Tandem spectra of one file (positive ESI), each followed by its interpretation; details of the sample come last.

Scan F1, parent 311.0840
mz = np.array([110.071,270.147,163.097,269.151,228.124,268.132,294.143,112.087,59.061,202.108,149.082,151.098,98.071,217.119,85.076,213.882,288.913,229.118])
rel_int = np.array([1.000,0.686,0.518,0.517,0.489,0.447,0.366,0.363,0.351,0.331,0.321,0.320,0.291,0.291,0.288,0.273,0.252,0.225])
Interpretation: Fragments with one fitting formula: 85.076 C4H9N2+, 59.061 C2H7N2+. RT = 11.0 min

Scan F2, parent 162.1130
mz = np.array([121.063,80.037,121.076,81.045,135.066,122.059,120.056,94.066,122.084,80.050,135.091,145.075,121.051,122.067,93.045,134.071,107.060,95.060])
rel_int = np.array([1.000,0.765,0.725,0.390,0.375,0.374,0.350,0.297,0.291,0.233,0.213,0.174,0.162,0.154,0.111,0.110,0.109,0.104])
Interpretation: The ion is C7H16NO3+. This scan alone may not settle the call. Some main peaks are unassigned, so the spectrum may be mixed. RT = 11.2 min

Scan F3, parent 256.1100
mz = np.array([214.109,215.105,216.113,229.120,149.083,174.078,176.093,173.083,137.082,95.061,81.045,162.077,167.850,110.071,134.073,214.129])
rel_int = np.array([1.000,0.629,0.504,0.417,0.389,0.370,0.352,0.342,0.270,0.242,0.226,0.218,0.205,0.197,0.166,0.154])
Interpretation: Tentative formulas, best first: C14H14N3O2+ (score 0.25, explains 66%). Fragments with one fitting formula: 95.061 C5H7N2+, 81.045 C4H5N2+. RT = 10.7 min

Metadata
MS platform: Q Exactive Plus
Study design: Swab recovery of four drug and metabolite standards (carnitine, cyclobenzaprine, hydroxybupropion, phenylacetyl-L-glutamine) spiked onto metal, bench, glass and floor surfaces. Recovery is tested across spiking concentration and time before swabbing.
Run type: blank
Study: Swabbing Project Massive Documents data
Tags: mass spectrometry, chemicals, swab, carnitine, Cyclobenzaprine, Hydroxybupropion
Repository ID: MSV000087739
